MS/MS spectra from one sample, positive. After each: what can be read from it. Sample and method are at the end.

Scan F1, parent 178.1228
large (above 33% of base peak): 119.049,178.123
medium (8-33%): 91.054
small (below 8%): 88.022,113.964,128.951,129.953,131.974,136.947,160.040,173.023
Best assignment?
Fragments with one fitting formula: 91.054 C7H7+. Possible markers: 91.054 (benzyl or tropylium). Eluted at 1.2 min.

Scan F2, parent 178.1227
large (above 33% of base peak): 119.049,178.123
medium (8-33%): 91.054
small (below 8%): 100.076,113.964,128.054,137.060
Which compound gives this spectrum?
Fragments with one fitting formula: 91.054 C7H7+. Possible markers: 91.054 (benzyl or tropylium). Eluted at 1.5 min.

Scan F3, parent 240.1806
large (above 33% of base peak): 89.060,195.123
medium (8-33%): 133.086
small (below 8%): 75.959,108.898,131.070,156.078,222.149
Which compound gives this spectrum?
No annotation. Eluted at 1.4 min.

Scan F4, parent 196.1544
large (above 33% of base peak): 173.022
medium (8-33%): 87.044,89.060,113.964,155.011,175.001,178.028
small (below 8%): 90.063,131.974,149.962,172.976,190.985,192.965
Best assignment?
Unassigned. Eluted at 1.1 min.

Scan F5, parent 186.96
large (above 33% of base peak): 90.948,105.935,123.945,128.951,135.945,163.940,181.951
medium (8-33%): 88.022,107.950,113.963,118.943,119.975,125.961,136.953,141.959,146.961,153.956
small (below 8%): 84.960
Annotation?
Reads as inorganic or metal-containing ion. Eluted at 1.4 min.

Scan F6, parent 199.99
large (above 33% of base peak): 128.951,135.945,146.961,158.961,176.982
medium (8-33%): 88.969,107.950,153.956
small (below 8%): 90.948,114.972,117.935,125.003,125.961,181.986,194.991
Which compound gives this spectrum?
Reads as inorganic or metal-containing ion. Eluted at 1.2 min.

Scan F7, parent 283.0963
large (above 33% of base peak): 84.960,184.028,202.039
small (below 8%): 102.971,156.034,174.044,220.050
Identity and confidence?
Likely calcium adduct ion: CaC11H19N2O4+. Eluted at 1.5 min.

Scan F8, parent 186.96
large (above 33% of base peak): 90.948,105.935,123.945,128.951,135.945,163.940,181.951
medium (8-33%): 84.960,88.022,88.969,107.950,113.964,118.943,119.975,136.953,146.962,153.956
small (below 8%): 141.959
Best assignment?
Reads as inorganic or metal-containing ion. Eluted at 1.2 min.

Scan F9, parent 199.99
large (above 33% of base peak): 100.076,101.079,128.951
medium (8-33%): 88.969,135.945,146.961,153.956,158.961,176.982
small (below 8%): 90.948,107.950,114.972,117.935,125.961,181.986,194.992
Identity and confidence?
Reads as inorganic or metal-containing ion. Eluted at 1.5 min.

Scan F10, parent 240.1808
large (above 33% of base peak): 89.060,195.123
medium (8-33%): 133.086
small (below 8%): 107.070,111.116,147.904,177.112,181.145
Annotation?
Unassigned. Eluted at 1.2 min.

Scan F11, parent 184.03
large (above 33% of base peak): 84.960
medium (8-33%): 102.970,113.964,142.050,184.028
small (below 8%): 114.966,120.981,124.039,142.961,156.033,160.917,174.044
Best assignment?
Reads as inorganic or metal-containing ion. Eluted at 1.5 min.

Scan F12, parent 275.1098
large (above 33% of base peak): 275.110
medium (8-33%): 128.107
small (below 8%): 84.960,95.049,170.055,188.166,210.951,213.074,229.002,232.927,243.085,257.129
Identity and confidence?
Fragments with one fitting formula: 170.055 C6H8N3O3+, 128.107 C7H14NO+, 95.049 C6H7O+. Eluted at 1.5 min.

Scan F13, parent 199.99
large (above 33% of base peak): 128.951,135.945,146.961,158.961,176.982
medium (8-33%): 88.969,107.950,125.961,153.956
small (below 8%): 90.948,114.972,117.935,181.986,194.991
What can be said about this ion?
Reads as inorganic or metal-containing ion. Eluted at 1.3 min.

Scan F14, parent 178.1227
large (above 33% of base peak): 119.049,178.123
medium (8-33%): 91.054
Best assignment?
Fragments with one fitting formula: 91.054 C7H7+. Possible markers: 91.054 (benzyl or tropylium). Eluted at 1.4 min.

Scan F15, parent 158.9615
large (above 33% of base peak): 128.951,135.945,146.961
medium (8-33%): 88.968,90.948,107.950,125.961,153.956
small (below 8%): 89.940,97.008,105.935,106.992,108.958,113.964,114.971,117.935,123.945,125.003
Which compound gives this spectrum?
Reads as inorganic or metal-containing ion. Eluted at 1.4 min.

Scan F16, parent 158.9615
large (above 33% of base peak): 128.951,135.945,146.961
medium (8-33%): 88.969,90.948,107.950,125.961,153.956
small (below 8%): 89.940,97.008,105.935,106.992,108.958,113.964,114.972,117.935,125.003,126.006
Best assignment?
Reads as inorganic or metal-containing ion. Eluted at 1.3 min.

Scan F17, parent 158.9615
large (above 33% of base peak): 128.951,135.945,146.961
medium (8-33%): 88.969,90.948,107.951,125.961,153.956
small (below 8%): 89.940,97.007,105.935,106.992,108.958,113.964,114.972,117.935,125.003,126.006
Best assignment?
Reads as inorganic or metal-containing ion. Eluted at 1.2 min.

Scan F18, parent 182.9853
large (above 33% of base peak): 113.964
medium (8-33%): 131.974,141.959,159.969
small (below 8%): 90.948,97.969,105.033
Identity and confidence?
Reads as inorganic or metal-containing ion. Eluted at 1.2 min.

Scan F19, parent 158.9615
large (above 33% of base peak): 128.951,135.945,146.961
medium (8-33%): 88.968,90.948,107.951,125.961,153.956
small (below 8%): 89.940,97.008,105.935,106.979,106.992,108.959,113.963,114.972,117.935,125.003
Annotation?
Reads as inorganic or metal-containing ion. Eluted at 1.5 min.

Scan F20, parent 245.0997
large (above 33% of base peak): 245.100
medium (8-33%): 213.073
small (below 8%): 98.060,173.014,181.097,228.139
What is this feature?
Fragments with one fitting formula: 98.060 C5H8NO+. Eluted at 1.5 min.

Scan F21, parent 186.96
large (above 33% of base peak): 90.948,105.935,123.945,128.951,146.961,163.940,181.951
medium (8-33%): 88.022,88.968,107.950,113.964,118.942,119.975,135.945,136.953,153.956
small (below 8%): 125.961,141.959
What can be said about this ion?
Reads as inorganic or metal-containing ion. Eluted at 1.3 min.

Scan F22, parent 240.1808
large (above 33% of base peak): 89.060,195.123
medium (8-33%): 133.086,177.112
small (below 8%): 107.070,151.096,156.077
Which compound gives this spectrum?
Unassigned. Eluted at 1.4 min.

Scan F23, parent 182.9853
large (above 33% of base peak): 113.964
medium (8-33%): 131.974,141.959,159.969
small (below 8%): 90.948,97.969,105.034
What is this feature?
Reads as inorganic or metal-containing ion. Eluted at 1.3 min.

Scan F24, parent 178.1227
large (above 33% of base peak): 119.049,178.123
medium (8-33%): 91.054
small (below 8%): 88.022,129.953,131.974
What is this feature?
Fragments with one fitting formula: 91.054 C7H7+. Possible markers: 91.054 (benzyl or tropylium). Eluted at 1.3 min.

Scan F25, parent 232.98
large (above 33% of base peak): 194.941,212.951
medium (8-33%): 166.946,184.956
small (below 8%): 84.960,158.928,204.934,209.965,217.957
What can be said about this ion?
Reads as inorganic or metal-containing ion. Eluted at 1.1 min.

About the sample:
Source given for the study: environmental samples
Instrument: Q Exactive
Material: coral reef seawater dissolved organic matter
Extract: PPL solid phase extraction
Setting: coral reef
Title: Coral Reef DOM - HRAMP
